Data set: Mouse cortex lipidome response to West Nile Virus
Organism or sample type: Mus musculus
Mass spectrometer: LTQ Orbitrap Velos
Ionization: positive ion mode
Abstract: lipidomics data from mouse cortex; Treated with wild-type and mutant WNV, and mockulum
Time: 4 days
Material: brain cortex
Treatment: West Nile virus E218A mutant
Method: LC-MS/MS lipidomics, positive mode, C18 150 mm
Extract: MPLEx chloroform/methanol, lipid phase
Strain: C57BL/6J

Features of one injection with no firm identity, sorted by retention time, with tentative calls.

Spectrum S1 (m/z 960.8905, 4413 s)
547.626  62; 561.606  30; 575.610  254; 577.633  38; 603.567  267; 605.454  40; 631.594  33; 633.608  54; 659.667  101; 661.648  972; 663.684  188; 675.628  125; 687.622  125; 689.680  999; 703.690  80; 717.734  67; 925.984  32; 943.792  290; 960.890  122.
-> Ion formula probably C61H118NO6+.
Peak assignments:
  575.610 C40H79O+
  659.667 C45H87O2+
  661.648 C44H85O3+
  675.628 C44H83O4+
  689.680 C46H89O3+
  960.890 C61H118NO6+ precursor

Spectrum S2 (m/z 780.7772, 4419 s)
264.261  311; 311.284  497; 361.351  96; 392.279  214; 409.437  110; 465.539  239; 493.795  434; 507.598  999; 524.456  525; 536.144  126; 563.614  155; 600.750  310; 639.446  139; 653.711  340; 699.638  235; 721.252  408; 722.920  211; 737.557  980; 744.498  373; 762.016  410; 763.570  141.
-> Ion formula probably C50H102NO4+. This scan alone may not settle the call.

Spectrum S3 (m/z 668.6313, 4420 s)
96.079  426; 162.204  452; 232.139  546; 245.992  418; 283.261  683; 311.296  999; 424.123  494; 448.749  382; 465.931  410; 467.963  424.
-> Ion formula probably C45H82NO2+.

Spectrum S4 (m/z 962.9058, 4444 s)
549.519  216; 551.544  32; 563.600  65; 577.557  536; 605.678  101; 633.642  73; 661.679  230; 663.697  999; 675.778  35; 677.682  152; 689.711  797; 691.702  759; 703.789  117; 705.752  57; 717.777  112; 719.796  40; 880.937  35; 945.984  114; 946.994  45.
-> Ion formula probably C61H120NO6+.

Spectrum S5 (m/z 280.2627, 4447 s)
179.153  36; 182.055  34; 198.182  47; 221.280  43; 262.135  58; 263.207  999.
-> Ion formula C18H34NO+; adduct and structure open. This scan alone may not settle the call. Some main peaks are unassigned, so the spectrum may be mixed.

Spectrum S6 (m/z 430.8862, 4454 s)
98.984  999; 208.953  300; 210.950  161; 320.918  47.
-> Reads as inorganic or metal-containing ion. Estimated probability 0.80.

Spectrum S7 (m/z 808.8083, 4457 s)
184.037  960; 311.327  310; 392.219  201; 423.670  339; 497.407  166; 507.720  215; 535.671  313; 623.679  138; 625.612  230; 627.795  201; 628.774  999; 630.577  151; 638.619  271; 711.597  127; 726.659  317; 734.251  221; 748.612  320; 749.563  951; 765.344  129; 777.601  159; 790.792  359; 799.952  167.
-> Ion formula probably C52H106NO4+.

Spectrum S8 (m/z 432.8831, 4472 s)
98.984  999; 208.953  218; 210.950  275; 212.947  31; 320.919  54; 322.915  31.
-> Reads as inorganic or metal-containing ion. Estimated probability 0.80.

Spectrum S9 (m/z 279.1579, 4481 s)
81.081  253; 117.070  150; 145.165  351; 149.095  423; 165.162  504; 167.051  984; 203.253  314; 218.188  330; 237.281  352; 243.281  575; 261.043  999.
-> Ion formula C16H23O4+; adduct and structure open. This scan alone may not settle the call.

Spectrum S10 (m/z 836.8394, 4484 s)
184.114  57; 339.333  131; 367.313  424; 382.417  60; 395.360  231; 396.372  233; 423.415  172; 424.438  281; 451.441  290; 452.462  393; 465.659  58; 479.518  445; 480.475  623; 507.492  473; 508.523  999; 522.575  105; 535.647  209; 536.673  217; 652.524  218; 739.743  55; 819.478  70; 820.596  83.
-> Ion formula probably C54H110NO4+. This scan alone may not settle the call.

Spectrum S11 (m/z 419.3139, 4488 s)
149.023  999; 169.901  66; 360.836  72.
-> Likely formula C26H42O4 ([M+H]+, ion C26H43O4+). Estimated probability 0.77.
Peak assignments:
  149.023 C8H5O3+
Ranked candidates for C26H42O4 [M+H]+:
  Diisononyl phthalate, CC(C)CCCCCCOC(=O)c1ccccc1C(=O)OCCCCCCC(C)C, p=0.27
  Octyl decyl phthalate, CCCCCCCCCCOC(=O)c1ccccc1C(=O)OCCCCCCCC, p=0.04
  Dinonyl phthalate, CCCCCCCCCOC(=O)c1ccccc1C(=O)OCCCCCCCCC, p=0.03
  something else, p=0.66

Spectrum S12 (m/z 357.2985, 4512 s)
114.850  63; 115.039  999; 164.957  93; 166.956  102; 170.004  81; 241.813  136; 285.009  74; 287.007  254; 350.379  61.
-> [M+H]+ of C21H40O4; a weak lead is Dihexyl nonanedioate, CCCCCCOC(=O)CCCCCCCC(=O)OCCCCCC or something close to it. Likely class: Fatty Acyls. Estimated probability 0.50.
Peak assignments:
  115.039 C5H7O3+

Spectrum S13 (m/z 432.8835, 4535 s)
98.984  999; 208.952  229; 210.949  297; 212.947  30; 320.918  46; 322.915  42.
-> Reads as inorganic or metal-containing ion. Estimated probability 0.80.

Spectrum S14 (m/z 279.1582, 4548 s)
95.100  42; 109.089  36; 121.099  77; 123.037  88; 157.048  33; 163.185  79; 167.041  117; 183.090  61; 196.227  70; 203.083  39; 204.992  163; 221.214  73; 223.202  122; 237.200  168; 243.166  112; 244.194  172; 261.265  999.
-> Ion formula C16H23O4+; adduct and structure open. This scan alone may not settle the call. Some main peaks are unassigned, so the spectrum may be mixed.

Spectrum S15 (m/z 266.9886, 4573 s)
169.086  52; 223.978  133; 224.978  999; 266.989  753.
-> Reads as inorganic or metal-containing ion. Estimated probability 0.80.

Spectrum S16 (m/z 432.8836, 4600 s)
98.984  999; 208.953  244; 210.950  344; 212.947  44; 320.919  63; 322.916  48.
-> Reads as inorganic or metal-containing ion. Estimated probability 0.80.

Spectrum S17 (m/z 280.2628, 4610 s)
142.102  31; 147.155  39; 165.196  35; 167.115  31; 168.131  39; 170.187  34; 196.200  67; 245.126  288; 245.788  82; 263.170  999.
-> Ion formula C18H34NO+; adduct and structure open. This scan alone may not settle the call. Some main peaks are unassigned, so the spectrum may be mixed.

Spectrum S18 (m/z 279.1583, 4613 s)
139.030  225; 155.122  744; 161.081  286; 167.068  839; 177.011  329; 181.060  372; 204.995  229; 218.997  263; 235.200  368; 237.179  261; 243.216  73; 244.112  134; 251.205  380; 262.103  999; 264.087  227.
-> Ion formula C16H23O4+; adduct and structure open. This scan alone may not settle the call. Some main peaks are unassigned, so the spectrum may be mixed.

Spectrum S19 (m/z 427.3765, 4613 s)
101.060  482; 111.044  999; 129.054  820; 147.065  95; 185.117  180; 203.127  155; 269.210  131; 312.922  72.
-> Likely formula C26H50O4 ([M+H]+, ion C26H51O4+). Estimated probability 0.97.
Peak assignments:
  101.060 C5H9O2+
  111.044 C6H7O2+
  129.054 C6H9O3+
  147.065 C6H11O4+
  185.117 C10H17O3+
  203.127 C10H19O4+
  269.210 C16H29O3+ (loss of C10H22O)
Ranked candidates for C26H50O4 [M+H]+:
  bis(8-methylnonyl) hexanedioate, CC(C)CCCCCCCOC(=O)CCCCC(=O)OCCCCCCCC(C)C, p=0.21
  didecyl hexanedioate, CCCCCCCCCCOC(=O)CCCCC(=O)OCCCCCCCCCC, p=0.08
  bis(5-methyl-2-propan-2-ylhexyl) hexanedioate, CC(C)CCC(COC(=O)CCCCC(=O)OCC(CCC(C)C)C(C)C)C(C)C, p=0.03
  something else, p=0.68

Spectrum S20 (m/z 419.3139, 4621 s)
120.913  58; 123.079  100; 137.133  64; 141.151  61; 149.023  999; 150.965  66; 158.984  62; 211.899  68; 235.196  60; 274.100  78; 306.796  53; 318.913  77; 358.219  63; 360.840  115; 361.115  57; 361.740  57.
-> Ion formula probably C26H43O4+. Estimated probability 0.75.
Peak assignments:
  137.133 C10H17+
  149.023 C8H5O3+

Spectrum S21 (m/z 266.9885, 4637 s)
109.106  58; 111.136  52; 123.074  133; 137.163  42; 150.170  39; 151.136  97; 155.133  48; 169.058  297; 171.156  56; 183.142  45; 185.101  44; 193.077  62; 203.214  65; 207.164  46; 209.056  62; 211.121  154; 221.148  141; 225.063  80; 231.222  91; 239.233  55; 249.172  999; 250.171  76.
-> Reads as inorganic or metal-containing ion. This scan alone may not settle the call. Estimated probability 0.78.

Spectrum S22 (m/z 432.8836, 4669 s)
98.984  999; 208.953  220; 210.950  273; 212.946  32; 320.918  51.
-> Reads as inorganic or metal-containing ion. Estimated probability 0.80.
